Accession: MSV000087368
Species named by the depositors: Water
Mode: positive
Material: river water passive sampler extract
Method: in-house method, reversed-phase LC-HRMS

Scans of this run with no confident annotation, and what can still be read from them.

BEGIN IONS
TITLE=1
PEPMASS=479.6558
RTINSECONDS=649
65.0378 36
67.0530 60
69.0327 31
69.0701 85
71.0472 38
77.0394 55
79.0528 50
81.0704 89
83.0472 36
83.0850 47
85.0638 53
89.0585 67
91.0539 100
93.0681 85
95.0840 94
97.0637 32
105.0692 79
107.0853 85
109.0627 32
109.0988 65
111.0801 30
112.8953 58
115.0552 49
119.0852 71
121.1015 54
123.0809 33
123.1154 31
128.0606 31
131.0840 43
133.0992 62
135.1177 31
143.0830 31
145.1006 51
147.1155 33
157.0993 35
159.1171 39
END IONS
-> By mass alone: 159.1171 C12H15+, 123.0809 C8H11O+, 121.1015 C9H13+, 119.0852 C9H11+, 111.0801 C7H11O+, 107.0853 C8H11+, 91.0539 C7H7+, 81.0704 C6H9+, 69.0701 C5H9+. Possible markers: 91.0539 (benzyl or tropylium).

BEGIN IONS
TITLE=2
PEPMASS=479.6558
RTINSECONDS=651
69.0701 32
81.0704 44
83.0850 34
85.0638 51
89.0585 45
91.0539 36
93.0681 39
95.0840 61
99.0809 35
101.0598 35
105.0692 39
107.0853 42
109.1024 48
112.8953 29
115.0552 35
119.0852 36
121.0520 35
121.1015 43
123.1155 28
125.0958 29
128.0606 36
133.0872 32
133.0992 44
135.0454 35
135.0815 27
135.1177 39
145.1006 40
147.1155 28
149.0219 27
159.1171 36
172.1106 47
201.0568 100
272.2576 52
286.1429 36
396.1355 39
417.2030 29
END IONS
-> By mass alone: 159.1171 C12H15+, 125.0958 C8H13O+, 121.1015 C9H13+, 119.0852 C9H11+, 107.0853 C8H11+, 101.0598 C5H9O2+, 99.0809 C6H11O+, 91.0539 C7H7+, 81.0704 C6H9+, 69.0701 C5H9+. Possible markers: 91.0539 (benzyl or tropylium).

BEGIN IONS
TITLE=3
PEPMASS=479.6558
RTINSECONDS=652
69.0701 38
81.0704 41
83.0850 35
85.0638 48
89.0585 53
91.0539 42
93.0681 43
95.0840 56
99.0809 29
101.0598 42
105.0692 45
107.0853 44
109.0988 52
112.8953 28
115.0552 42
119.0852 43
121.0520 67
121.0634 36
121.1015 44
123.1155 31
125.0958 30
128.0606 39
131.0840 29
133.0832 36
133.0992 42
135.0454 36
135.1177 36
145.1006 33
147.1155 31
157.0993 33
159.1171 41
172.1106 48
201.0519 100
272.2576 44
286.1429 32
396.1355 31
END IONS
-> By mass alone: 159.1171 C12H15+, 125.0958 C8H13O+, 121.1015 C9H13+, 119.0852 C9H11+, 107.0853 C8H11+, 101.0598 C5H9O2+, 99.0809 C6H11O+, 91.0539 C7H7+, 81.0704 C6H9+, 69.0701 C5H9+. Possible markers: 91.0539 (benzyl or tropylium).
